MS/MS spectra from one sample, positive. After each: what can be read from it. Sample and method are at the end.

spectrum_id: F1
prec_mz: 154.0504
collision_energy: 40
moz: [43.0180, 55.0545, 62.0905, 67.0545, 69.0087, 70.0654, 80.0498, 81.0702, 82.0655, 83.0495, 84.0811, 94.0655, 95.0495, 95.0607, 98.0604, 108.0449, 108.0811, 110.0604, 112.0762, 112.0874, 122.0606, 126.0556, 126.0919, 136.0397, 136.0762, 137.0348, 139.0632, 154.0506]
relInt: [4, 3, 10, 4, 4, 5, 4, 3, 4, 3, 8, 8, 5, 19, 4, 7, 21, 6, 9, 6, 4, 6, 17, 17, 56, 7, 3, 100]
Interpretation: C7H8NO3+; most likely C7H7NO3 as [M+H]+. No structure assigned.

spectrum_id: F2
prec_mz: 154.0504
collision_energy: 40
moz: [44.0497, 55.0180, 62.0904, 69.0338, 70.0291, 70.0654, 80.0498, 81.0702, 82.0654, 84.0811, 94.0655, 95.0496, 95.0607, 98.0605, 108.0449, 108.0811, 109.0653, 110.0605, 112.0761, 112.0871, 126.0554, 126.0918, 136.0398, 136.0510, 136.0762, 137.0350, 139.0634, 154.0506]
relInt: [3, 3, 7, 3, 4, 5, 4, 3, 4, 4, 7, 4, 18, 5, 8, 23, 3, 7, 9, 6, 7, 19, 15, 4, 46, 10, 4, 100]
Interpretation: C7H8NO3+; most likely C7H7NO3 as [M+H]+. No structure assigned.

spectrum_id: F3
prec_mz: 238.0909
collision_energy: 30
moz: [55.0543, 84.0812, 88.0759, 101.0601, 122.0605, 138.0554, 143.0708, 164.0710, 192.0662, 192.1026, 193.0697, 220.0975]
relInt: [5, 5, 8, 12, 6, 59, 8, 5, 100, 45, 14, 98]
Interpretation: Fragments with one fitting formula: 138.0554 C7H8NO2+, 122.0605 C7H8NO+, 101.0601 C5H9O2+, 88.0759 C4H10NO+. No formula scored well. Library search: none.

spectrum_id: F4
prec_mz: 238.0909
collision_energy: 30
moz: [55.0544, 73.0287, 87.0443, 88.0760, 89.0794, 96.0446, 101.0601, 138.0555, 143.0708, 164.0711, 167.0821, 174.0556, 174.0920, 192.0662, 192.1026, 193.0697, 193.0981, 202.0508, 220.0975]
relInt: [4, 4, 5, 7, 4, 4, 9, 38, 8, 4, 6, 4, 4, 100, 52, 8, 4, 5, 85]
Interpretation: Fragments with one fitting formula: 138.0555 C7H8NO2+, 101.0601 C5H9O2+, 88.0760 C4H10NO+. No formula scored well. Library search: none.

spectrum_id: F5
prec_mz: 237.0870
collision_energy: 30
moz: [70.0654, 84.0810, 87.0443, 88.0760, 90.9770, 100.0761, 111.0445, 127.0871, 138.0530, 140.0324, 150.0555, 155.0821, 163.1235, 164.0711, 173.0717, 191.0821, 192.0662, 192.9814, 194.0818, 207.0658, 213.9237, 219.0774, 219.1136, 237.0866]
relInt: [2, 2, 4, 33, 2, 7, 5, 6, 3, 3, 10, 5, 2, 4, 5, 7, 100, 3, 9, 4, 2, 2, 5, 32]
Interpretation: Precursor loses CH3NO to 192.0662. Fragments with one fitting formula: 155.0821 C7H11N2O2+, 150.0555 C8H8NO2+, 127.0871 C6H11N2O+, 100.0761 C5H10NO+, 88.0760 C4H10NO+. No formula scored well. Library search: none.

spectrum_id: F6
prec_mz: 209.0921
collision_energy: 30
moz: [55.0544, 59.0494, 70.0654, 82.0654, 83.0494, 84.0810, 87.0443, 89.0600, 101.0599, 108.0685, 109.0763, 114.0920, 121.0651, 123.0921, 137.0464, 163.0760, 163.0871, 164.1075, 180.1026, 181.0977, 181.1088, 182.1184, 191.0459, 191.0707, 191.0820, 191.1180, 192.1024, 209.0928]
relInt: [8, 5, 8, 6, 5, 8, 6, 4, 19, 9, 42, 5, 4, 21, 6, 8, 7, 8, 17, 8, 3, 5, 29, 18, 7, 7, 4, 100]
assignment: ["C4H7+", "C3H7O+", "C4H8N+", "C5H8N+", "C5H7O+", "C5H10N+", "C4H7O2+", "C4H9O2+", "C5H9O2+", "C6H8N2+•", "C6H9N2+", null, "C8H9O+ (C2H4N2O2 lost)", "C7H11N2+ (C3H2O3 lost)", null, null, "C9H11N2O+ (CH2O2 lost)", null, null, "C9H13N2O2+ (CO lost)", null, null, null, null, "C10H11N2O2+ (H2O lost)", null, null, "C10H13N2O3+ (precursor)"]
Interpretation: C10H13N2O3+; most likely C10H12N2O3 as [M+H]+. No structure assigned.

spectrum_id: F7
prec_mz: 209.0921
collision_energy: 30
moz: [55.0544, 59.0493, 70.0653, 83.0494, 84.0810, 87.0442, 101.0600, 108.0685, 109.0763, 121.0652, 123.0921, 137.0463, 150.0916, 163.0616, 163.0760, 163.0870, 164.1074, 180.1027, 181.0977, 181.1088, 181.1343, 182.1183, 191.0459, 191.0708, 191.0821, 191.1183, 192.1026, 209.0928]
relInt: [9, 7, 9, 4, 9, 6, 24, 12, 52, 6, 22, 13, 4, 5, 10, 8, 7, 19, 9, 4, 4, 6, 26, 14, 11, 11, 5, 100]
assignment: ["C4H7+", "C3H7O+", "C4H8N+", "C5H7O+", "C5H10N+", "C4H7O2+", "C5H9O2+", "C6H8N2+•", "C6H9N2+", "C8H9O+ (C2H4N2O2 lost)", "C7H11N2+ (C3H2O3 lost)", null, "C9H12NO+ (CHNO2 lost)", null, null, "C9H11N2O+ (CH2O2 lost)", null, null, "C9H13N2O2+ (CO lost)", null, null, null, null, null, "C10H11N2O2+ (H2O lost)", null, null, "C10H13N2O3+ (precursor)"]
Interpretation: C10H13N2O3+; most likely C10H12N2O3 as [M+H]+. No structure assigned.

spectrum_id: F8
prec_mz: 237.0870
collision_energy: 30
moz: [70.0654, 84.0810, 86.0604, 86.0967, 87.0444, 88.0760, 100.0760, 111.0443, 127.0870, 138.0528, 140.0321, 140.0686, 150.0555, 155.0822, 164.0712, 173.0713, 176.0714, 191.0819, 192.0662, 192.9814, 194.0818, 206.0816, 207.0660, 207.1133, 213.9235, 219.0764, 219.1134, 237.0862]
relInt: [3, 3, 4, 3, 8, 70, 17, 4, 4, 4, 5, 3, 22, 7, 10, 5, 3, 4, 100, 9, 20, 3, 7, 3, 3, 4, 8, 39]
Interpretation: Precursor loses HNCO to 194.0818, CH3NO to 192.0662. Fragments with one fitting formula: 155.0822 C7H11N2O2+, 150.0555 C8H8NO2+, 100.0760 C5H10NO+, 88.0760 C4H10NO+, 87.0444 C4H7O2+. No formula scored well. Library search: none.

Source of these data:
Mass spectrometer: Thermo Orbitrap Exploris 480
Preparation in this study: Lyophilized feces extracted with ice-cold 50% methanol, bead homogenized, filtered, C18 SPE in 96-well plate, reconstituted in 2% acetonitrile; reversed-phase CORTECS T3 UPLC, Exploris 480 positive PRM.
Material: feces
Clinical group: healthy control
Extract: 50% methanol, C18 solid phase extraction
This injection: condition: Control; sample source: Fecal sample
Study: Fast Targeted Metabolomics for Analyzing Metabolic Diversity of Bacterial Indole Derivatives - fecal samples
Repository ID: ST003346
